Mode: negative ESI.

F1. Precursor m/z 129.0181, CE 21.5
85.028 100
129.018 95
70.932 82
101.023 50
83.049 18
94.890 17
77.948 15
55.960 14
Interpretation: Mass differences fit CO to 101.023, CO2 to 85.028. Formula: undetermined. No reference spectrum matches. The spectrum may be mixed. RT 31.4 min.

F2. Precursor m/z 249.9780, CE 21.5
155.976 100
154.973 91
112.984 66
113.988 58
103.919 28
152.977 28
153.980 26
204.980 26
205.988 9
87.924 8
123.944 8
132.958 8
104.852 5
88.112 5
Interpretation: Likely inorganic or metal-containing ion. (p = 0.80) The spectrum may be mixed. RT 31.5 min.

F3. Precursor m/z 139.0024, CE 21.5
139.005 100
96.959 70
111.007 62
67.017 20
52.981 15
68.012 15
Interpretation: Likely inorganic or metal-containing ion. This scan alone may not settle the call. (p = 0.78) The spectrum may be mixed. RT 31.3 min.

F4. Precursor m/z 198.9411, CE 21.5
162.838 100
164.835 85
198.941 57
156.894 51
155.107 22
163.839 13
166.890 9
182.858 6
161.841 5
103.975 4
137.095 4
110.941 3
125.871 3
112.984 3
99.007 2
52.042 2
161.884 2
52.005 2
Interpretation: Likely inorganic or metal-containing ion. (p = 0.80) The spectrum may be mixed. RT 31.4 min.

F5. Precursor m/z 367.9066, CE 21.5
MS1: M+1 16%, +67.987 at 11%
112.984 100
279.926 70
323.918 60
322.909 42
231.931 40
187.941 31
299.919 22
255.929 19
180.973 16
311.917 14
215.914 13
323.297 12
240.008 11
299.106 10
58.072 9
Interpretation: Likely inorganic or metal-containing ion. (p = 0.80). RT 31.4 min.

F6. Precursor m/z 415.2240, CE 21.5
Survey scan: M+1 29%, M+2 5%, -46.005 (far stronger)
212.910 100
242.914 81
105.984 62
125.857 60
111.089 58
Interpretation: Tentative composition C23H31N2O5-. This scan alone may not settle the call. Much of the strong signal is not assigned to this ion. RT 31.5 min.

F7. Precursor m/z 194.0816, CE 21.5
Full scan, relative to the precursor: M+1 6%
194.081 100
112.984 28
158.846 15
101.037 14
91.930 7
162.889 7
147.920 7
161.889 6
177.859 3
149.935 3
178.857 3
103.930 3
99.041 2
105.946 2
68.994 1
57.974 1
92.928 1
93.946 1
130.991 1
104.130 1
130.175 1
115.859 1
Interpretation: Likely inorganic or metal-containing ion. This scan alone may not settle the call. (p = 0.78). RT 31.4 min.

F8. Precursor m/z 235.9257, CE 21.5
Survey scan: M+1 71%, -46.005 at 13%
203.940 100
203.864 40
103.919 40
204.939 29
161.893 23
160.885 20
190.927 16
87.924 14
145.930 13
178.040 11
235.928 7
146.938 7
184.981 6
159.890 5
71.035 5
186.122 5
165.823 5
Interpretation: Likely inorganic or metal-containing ion. (p = 0.80). RT 31.4 min.

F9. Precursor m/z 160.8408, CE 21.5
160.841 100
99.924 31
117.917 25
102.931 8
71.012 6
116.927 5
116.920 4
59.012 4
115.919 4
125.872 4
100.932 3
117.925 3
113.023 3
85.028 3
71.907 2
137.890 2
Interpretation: Likely inorganic or metal-containing ion. (p = 0.80) The spectrum may be mixed. RT 31.4 min.

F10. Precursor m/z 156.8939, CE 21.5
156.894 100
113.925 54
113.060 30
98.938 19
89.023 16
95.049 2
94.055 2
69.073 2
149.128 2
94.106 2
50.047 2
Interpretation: Likely inorganic or metal-containing ion. (p = 0.80) The spectrum may be mixed. RT 31.4 min.

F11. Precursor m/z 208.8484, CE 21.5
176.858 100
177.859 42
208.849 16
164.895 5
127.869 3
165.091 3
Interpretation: Likely inorganic or metal-containing ion. (p = 0.80). RT 31.5 min.

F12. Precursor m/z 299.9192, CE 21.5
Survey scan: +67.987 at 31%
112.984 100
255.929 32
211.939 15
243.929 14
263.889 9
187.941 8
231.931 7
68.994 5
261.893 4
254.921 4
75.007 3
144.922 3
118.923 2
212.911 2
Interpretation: Likely inorganic or metal-containing ion. (p = 0.80). RT 31.4 min.

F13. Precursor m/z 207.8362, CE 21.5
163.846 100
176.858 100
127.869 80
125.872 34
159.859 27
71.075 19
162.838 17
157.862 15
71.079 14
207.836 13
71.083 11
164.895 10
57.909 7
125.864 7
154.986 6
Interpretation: Likely inorganic or metal-containing ion. (p = 0.80) The spectrum may be mixed. RT 31.5 min.

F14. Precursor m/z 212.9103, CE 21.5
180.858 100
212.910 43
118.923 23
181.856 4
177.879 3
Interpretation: Likely inorganic or metal-containing ion. (p = 0.80) The spectrum may be mixed. RT 31.5 min.

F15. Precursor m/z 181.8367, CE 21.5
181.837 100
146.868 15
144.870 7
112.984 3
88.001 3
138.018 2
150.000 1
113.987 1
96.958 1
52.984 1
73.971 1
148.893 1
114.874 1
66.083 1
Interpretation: Likely inorganic or metal-containing ion. (p = 0.80). RT 31.4 min.

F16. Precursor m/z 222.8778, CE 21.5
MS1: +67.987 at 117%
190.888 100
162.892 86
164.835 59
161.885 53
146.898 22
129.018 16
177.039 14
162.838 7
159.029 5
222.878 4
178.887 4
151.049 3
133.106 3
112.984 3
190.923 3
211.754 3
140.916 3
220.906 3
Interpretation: Likely inorganic or metal-containing ion. (p = 0.80). RT 31.4 min.

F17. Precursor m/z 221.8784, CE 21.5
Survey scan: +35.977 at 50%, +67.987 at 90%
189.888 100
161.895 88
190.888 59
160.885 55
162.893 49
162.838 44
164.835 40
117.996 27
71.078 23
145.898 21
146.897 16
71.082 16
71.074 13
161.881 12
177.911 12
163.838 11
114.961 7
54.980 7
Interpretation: Likely inorganic or metal-containing ion. (p = 0.80). RT 31.4 min.

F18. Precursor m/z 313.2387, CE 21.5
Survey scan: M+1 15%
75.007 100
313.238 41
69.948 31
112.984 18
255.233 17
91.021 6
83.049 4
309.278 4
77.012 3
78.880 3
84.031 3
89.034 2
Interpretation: C18H33O4-; most likely C18H34O4 as [M-H]-. No structure assigned. Much of the strong signal is not assigned to this ion. RT 31.3 min.

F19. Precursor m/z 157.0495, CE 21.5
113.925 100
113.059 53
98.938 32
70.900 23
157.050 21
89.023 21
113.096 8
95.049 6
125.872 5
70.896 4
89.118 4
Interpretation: Likely inorganic or metal-containing ion. This scan alone may not settle the call. (p = 0.78) The spectrum may be mixed. RT 31.4 min.

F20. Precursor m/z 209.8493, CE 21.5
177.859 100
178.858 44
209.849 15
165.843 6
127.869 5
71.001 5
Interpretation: Likely inorganic or metal-containing ion. (p = 0.80). RT 31.4 min.

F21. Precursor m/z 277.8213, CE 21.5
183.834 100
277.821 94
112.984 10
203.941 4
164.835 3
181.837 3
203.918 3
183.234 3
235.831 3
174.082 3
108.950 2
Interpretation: Likely inorganic or metal-containing ion. This scan alone may not settle the call. (p = 0.78). RT 31.4 min.

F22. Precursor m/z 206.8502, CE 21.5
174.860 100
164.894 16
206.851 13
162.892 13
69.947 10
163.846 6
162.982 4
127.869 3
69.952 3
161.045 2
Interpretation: Likely inorganic or metal-containing ion. (p = 0.80) The spectrum may be mixed. RT 31.5 min.

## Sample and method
Species: Solanum lycopersicum
Mass spectrometer: Thermo Q Exactive Plus Orbitrap
Preparation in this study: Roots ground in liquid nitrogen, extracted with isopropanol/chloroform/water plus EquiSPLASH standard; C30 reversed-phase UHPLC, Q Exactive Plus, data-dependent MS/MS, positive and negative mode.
This injection: extract: isopropanol/chloroform/methanol lipid extraction; strain: Moneymaker; method: C30 reversed phase, negative mode; material: roots; treatment: control (no waterlogging)
Title: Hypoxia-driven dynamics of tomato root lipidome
